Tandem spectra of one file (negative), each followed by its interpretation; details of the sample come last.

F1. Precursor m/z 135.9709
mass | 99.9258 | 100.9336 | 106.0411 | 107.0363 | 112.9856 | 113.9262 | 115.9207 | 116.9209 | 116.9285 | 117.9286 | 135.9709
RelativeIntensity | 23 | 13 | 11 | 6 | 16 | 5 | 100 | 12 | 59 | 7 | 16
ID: Likely inorganic or metal-containing ion.

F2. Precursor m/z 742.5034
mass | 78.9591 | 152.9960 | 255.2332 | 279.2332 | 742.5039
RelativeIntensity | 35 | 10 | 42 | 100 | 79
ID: Likely formula C40H74NO9P ([M-H]-, ion C40H73NO9P-). Class: Glycerophospholipids.
Assigned peaks: 78.9591 = O3P- | 152.9960 = C3H6O5P- | 255.2332 = C16H31O2- | 279.2332 = C18H31O2- | 742.5039 = precursor
Possible structures for C40H74NO9P [M-H]- (probability): CCCCCC=CCC=CCCCCCCCC(=O)OC(COC(=O)CCCCCCCCCCCCCCC)COP(=O)(O)OCCNC=O (in silico), p=0.06 | CCCCCC=CCC=CCCCCCCCC(=O)OC(COC(=O)CCCCCCCCCCCCCCC)COP(=O)(O)OCC(N)C=O (in silico), p=0.03 | none of these, p=0.91

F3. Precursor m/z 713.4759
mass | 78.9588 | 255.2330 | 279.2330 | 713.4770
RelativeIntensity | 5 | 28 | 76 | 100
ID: Likely formula C39H71O9P ([M-H]-, ion C39H70O9P-). Class: Glycerophospholipids.
Assigned peaks: 78.9588 = O3P- | 255.2330 = C16H31O2- | 279.2330 = C18H31O2- | 713.4770 = precursor

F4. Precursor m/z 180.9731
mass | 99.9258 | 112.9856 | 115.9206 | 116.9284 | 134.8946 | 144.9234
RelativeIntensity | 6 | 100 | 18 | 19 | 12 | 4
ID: Likely inorganic or metal-containing ion.

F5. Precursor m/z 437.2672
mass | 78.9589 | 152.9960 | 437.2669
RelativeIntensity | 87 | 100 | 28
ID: A weak lead: LPA 18:0, C21H43O7P, [M-H]-.
Assigned peaks: 78.9589 = O3P- | 152.9960 = C3H6O5P- | 437.2669 = precursor

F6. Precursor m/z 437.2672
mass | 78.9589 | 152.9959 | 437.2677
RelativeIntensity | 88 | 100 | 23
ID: A weak lead: LPA 18:0, C21H43O7P, [M-H]-.
Assigned peaks: 78.9589 = O3P- | 152.9959 = C3H6O5P- | 437.2677 = precursor

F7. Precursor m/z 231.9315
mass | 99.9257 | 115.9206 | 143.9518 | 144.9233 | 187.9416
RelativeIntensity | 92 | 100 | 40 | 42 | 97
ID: Likely inorganic or metal-containing ion.

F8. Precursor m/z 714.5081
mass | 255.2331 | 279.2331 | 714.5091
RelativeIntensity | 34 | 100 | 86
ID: Probably PE 34:2, C39H74NO8P, as [M-H]-.
Assigned peaks: 255.2331 = C16H31O2- | 279.2331 = C18H31O2- | 714.5091 = precursor
